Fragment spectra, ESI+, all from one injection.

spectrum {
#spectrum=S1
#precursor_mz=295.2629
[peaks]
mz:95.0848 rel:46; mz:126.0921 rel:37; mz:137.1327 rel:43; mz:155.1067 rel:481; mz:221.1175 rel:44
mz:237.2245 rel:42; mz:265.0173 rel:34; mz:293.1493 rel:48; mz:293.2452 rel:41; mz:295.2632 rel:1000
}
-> Ion C19H35O2+, likely [M+H]+ of C19H34O2; structure open. (p = 0.78). Observed at 9.7 min.
Annotated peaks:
  295.2632 = C19H35O2+ precursor
  155.1067 = C9H15O2+
  137.1327 = C10H17+
  95.0848 = C7H11+

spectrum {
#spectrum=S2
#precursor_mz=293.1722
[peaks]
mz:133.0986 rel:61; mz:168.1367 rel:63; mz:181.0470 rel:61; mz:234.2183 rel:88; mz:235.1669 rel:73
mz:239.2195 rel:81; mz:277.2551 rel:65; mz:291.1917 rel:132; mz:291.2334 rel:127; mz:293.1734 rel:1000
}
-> Best ion formula, uncertain: C17H25O4+. A better scan would help confirm this. Observed at 8.2 min.

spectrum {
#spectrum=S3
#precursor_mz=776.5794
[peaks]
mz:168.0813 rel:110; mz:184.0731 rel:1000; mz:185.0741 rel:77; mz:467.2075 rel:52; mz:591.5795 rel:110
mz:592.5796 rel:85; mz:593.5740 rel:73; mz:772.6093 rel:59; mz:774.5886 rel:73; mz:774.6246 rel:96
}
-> Likely the lipid PC 34:1;O (C42H82NO9P, [M+H]+). (p = 0.72). Observed at 9.4 min.
Annotated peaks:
  184.0731 = C5H15NO4P+
  168.0813 = C12H10N+

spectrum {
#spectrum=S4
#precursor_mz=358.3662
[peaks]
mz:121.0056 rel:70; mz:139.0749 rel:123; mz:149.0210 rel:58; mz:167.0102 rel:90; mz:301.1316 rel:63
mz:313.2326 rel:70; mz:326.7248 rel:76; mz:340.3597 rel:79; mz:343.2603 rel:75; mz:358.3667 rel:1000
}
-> Best ion formula, uncertain: C22H48NO2+. A better scan would help confirm this. Observed at 8.2 min.

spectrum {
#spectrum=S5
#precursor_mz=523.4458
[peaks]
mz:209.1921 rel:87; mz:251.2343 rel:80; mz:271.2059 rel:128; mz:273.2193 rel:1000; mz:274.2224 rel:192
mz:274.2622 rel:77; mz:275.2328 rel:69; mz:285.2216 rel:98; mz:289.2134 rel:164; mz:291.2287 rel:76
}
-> Best ion formula, uncertain: C34H60NaO2+. (p = 0.68). Observed at 9.2 min.
Annotated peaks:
  291.2287 = C17H32NaO2+
  289.2134 = C17H30NaO2+
  275.2328 = C17H32NaO+
  273.2193 = C17H30NaO+
  251.2343 = C15H32NaO+
  209.1921 = C14H25O+

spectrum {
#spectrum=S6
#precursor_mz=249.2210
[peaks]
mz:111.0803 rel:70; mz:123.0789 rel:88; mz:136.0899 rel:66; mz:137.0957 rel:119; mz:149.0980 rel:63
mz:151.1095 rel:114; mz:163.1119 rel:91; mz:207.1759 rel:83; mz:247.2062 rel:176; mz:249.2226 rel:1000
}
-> Best ion formula, uncertain: C17H29O+. Observed at 9.0 min.

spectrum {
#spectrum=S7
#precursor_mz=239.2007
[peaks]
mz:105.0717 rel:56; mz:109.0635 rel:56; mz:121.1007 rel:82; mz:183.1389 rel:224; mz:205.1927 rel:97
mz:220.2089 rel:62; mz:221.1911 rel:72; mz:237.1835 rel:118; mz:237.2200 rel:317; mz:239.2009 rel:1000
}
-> The ion is C15H27O2+. Observed at 8.6 min.

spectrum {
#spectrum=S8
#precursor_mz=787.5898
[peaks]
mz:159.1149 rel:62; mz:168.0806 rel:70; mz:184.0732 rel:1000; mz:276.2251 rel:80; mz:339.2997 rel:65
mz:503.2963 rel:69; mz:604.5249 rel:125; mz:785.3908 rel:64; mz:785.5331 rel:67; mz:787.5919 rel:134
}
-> Ion C43H84N2O8P+, likely [M+H]+ of C43H83N2O8P; structure open. A better scan would help confirm this. (p = 0.74). Observed at 9.8 min.
Annotated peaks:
  787.5919 = C43H84N2O8P+ precursor
  339.2997 = C20H39N2O2+
  184.0732 = C5H15NO4P+
  168.0806 = C12H10N+

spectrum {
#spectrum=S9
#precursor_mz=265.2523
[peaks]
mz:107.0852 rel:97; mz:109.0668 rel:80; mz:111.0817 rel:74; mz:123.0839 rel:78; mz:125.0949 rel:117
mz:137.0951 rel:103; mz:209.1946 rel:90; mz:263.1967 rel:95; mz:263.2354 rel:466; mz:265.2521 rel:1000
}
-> Best ion formula, uncertain: C18H33O+. Observed at 9.5 min.

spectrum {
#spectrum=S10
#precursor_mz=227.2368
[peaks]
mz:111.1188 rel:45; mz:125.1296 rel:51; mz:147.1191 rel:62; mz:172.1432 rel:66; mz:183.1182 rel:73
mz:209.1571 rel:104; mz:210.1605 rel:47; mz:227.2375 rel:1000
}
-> Best ion formula, uncertain: C15H31O+. Observed at 9.6 min.

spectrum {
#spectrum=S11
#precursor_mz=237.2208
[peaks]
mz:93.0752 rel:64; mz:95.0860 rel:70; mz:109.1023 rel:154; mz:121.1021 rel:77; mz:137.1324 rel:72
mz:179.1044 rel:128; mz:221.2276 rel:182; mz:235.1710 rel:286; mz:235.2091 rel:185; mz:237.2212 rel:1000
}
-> Ion C16H29O+, likely [M+H]+ of C16H28O; structure open. Observed at 9.7 min.

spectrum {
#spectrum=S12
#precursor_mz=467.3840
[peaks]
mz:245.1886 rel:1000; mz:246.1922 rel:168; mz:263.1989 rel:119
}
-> Best ion formula, uncertain: C30H52NaO2+. (p = 0.85). Observed at 8.4 min.

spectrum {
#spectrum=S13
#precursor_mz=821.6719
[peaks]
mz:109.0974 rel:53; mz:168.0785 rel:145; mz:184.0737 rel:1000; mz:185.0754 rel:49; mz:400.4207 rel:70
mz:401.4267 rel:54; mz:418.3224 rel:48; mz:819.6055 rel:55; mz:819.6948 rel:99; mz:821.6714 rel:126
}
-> Best ion formula, uncertain: C45H94N2O8P+. (p = 0.62). Observed at 9.8 min.
Annotated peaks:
  821.6714 = C45H94N2O8P+ precursor
  184.0737 = C5H15NO4P+
  168.0785 = C5H15NO3P+

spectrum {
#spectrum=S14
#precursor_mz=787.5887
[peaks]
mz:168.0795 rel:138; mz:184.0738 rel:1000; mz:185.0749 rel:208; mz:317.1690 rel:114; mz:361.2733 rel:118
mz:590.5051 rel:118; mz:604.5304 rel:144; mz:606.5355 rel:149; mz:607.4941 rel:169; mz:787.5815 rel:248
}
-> Best ion formula, uncertain: C43H84N2O8P+. A better scan would help confirm this. (p = 0.60). Observed at 9.7 min.
Annotated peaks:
  604.5304 = C38H70NO4+
  184.0738 = C5H15NO4P+
  168.0795 = C5H15NO3P+

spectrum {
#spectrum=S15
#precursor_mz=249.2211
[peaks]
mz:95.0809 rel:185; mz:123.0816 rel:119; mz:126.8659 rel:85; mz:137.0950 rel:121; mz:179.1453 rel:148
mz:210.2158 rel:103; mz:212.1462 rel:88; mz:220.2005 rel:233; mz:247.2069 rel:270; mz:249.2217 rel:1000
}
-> Best ion formula, uncertain: C17H29O+. Observed at 8.8 min.

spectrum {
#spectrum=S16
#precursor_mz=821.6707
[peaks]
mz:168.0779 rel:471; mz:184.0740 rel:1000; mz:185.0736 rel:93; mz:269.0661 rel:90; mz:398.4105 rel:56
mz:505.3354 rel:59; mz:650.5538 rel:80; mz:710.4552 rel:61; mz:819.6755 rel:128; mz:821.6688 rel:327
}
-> Best ion formula, uncertain: C45H94N2O8P+. (p = 0.62). Observed at 9.3 min.
Annotated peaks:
  821.6688 = C45H94N2O8P+ precursor
  184.0740 = C5H15NO4P+
  168.0779 = C5H15NO3P+

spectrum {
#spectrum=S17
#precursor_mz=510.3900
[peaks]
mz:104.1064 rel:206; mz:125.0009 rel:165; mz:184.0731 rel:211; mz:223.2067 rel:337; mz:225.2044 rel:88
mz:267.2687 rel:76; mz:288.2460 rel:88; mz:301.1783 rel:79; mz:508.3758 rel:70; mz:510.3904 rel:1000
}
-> Ion C26H57NO6P+, likely [M+H]+ of C26H56NO6P; structure open. (p = 0.83). Observed at 8.5 min.
Annotated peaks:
  510.3904 = C26H57NO6P+ precursor
  301.1783 = C12H30O6P+
  267.2687 = C18H35O+
  223.2067 = C15H27O+
  184.0731 = C5H15NO4P+
  125.0009 = C2H6O4P+
  104.1064 = C5H14NO+

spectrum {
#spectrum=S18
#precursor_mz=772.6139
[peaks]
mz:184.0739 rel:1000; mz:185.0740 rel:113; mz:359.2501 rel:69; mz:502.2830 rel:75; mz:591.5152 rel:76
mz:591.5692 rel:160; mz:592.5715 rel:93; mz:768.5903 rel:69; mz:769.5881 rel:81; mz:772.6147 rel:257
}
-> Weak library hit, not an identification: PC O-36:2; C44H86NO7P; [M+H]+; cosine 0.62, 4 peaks. Observed at 9.7 min.

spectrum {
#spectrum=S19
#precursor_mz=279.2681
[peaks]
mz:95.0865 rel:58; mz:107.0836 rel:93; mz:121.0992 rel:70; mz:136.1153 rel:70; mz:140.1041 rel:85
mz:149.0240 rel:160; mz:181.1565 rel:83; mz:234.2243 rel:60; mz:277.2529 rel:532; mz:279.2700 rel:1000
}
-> Best ion formula, uncertain: C19H35O+. A better scan would help confirm this. Observed at 9.9 min.

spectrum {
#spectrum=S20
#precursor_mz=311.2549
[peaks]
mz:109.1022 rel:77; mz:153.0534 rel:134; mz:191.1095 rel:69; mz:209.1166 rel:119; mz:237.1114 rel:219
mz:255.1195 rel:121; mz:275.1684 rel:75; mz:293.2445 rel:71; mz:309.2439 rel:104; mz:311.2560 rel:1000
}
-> Mass differences fit H2O to 293.2445. Small ions: 109.1022 C8H13+. Observed at 8.5 min.

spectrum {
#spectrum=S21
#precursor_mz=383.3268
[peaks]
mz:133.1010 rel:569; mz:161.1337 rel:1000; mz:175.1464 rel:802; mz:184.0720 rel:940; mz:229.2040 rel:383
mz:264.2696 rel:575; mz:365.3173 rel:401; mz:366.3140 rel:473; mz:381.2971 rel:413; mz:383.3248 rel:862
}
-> Mass differences fit H2O to 365.3173. Small ions: 161.1337 C12H17+. Observed at 9.6 min.

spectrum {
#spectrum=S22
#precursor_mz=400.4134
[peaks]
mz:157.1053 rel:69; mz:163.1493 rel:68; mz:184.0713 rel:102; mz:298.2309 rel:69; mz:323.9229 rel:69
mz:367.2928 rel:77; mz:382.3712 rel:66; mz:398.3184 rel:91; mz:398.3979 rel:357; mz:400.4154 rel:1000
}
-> Best ion formula, uncertain: C25H54NO2+. A better scan would help confirm this. Observed at 9.8 min.

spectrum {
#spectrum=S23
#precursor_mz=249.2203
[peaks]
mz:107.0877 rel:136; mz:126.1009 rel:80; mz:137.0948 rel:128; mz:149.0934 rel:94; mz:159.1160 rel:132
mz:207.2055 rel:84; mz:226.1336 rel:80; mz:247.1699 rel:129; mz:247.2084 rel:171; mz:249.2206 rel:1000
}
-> Best ion formula, uncertain: C17H29O+. A better scan would help confirm this. Observed at 8.8 min.

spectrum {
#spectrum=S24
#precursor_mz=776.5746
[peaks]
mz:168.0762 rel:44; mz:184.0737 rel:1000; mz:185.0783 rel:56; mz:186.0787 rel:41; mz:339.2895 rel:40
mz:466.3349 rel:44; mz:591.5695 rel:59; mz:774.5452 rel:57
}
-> Likely the lipid PC 34:1;O (C42H82NO9P, [M+H]+). (p = 0.83). Observed at 9.7 min.
Annotated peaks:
  591.5695 = C39H75O3+
  339.2895 = C21H39O3+
  184.0737 = C5H15NO4P+

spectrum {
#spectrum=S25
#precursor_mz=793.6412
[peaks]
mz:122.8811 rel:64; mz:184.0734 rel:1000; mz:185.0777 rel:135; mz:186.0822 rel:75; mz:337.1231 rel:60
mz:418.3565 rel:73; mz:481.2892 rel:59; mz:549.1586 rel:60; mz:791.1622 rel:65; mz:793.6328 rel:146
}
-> Ion C43H90N2O8P+, likely [M+NH4]+ of C43H86NO8P; structure open. (p = 0.87). Observed at 8.8 min.
Annotated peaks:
  184.0734 = C5H15NO4P+

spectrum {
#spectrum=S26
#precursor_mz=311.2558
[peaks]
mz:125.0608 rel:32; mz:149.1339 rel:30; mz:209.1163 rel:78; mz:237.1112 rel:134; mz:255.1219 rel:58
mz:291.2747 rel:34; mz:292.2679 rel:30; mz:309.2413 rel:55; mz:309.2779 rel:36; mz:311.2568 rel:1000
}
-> Not annotated. Observed at 8.5 min.

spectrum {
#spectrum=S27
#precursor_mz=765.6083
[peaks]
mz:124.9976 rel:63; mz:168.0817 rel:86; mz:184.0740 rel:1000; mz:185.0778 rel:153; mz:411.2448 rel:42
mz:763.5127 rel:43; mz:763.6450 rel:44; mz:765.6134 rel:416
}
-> Tentatively the lipid PC 33:0 (C41H82NO8P, [M+NH4]+). (p = 0.67). Observed at 9.1 min.
Annotated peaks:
  765.6134 = C41H86N2O8P+ precursor
  184.0740 = C5H15NO4P+
  168.0817 = C12H10N+
  124.9976 = C4HN2O3+

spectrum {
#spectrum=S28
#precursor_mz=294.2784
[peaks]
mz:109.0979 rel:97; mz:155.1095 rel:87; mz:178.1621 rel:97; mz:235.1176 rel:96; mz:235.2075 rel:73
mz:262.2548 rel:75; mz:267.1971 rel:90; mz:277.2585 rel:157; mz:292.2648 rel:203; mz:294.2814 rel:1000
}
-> Best ion formula, uncertain: C19H36NO+. A better scan would help confirm this. Observed at 8.2 min.

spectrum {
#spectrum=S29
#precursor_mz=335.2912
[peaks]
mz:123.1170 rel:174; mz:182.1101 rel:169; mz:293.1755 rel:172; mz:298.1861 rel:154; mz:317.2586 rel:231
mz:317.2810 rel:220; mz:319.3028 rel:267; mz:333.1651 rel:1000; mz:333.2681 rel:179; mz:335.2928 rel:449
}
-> Mass differences fit H2O to 317.2810. Small ions: 123.1170 C9H15+. Observed at 9.1 min.

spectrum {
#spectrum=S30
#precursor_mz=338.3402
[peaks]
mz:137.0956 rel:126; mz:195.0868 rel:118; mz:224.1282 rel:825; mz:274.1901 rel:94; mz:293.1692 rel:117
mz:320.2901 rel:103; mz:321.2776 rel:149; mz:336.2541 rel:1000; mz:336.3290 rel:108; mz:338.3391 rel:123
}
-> Best ion formula, uncertain: C22H44NO+. A better scan would help confirm this. Observed at 8.9 min.

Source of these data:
Species: Tunicata
MS platform: Bruker Maxis qTOF
Preparation in this study: Tunicate extracts analysed on a Bruker Maxis qTOF mass spectrometer.
Sample: method: Bruker Maxis qTOF; setting: South Africa marine collection; material: tunicate extract
Title: South African Tunicate Collection
